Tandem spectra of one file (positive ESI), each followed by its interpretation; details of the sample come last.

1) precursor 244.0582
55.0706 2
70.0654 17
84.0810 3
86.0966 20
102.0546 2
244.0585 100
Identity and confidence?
Best ion formula, uncertain: C11H11NNaO4+. This ion alone may not settle the call. Retention 2.6 min.

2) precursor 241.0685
57.0341 5 C3H5O+
159.0655 44 C7H11O4+
181.0473 100 C7H10NaO4+
241.0683 63 precursor
Best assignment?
[M+Na]+ of C9H14O6, probably triacetin, CC(=O)OCC(COC(C)=O)OC(C)=O. (p = 0.78). Retention 2.6 min.
Candidates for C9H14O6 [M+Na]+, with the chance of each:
  triacetin, CC(=O)OCC(COC(C)=O)OC(C)=O (78%)
  none of these (22%)

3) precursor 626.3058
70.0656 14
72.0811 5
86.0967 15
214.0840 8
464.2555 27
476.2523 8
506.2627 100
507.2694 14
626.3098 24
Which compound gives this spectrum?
Neutral losses: C6H10O5 to 464.2555. By mass alone: 86.0967 C5H12N+, 72.0811 C4H10N+, 70.0656 C4H8N+. Retention 2.7 min.

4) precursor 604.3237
70.0655 13 C4H8N+
72.0811 15 C4H10N+
84.0446 4 C4H6NO+
84.0810 32 C5H10N+
86.0966 27 C5H12N+
107.0494 7 C7H7O+
120.0811 7 C8H10N+
129.1023 15 C6H13N2O+
136.0767 4 C8H10NO+
150.0916 47 C9H12NO+
162.0917 11 C10H12NO+
180.1026 19 C10H14NO2+
198.1129 5 C10H16NO3+
205.1339 5 C12H17N2O+
206.1178 100 C12H16NO2+
216.1236 5 C10H18NO4+
220.1335 6 C13H18NO2+
233.1663 5 C14H21N2O+
263.1744 7
275.1762 18 C16H23N2O2+
366.2199 4
454.2718 6 C26H36N3O4+
520.2819 22 C30H38N3O5+
550.2957 6
604.3275 5 precursor
What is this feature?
Best ion formula, uncertain: C31H46N3O9+. (p = 0.59). Retention 2.7 min.
Candidates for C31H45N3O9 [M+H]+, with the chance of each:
  O=C(CCc1ccc(O)cc1)NCCCN(CCCCNCC(=O)C(O)C(O)C(O)CO)C(=O)CCc1ccc(O)cc1 (in silico) (14%)
  none of these (86%)

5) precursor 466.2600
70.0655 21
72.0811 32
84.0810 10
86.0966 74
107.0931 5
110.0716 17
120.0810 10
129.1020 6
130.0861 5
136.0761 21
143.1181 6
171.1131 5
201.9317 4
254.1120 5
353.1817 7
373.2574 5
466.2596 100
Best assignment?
By mass alone: 171.1131 C8H15N2O2+, 143.1181 C7H15N2O+, 136.0761 C8H10NO+, 120.0810 C8H10N+, 110.0716 C5H8N3+, 86.0966 C5H12N+, 84.0810 C5H10N+, 72.0811 C4H10N+, 70.0655 C4H8N+. Retention 2.7 min.

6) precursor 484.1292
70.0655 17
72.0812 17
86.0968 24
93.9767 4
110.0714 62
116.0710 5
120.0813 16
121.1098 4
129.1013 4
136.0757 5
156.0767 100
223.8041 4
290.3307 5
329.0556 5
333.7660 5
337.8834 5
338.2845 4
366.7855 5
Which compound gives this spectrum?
By mass alone: 156.0767 C6H10N3O2+, 120.0813 C8H10N+, 116.0710 C5H10NO2+, 110.0714 C5H8N3+, 86.0968 C5H12N+, 72.0812 C4H10N+, 70.0655 C4H8N+. Retention 2.7 min.

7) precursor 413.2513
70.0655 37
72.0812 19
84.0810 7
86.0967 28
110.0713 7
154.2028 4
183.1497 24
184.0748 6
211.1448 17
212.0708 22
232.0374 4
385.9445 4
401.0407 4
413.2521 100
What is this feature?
Tentative formulas, best first: C18H33N6O5+ (83% of fragment height). By mass alone: 110.0713 C5H8N3+, 86.0967 C5H12N+, 84.0810 C5H10N+, 72.0812 C4H10N+, 70.0655 C4H8N+. Retention 2.7 min.

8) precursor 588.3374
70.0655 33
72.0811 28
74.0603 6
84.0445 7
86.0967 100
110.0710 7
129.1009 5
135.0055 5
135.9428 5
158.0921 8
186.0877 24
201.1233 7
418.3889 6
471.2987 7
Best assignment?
Tentative formulas, best first: C28H47N5NaO7+ (87% of fragment height). By mass alone: 158.0921 C6H12N3O2+, 110.0710 C5H8N3+, 86.0967 C5H12N+, 84.0445 C4H6NO+, 74.0603 C3H8NO+, 72.0811 C4H10N+, 70.0655 C4H8N+. Retention 2.8 min.

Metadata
Organism or sample type: Mus musculus
Instrument: Q Exactive
Method: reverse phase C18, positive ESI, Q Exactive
Extract: methanol-water (1:1)
Data set: ABX 3D Mouse Plates 1-16
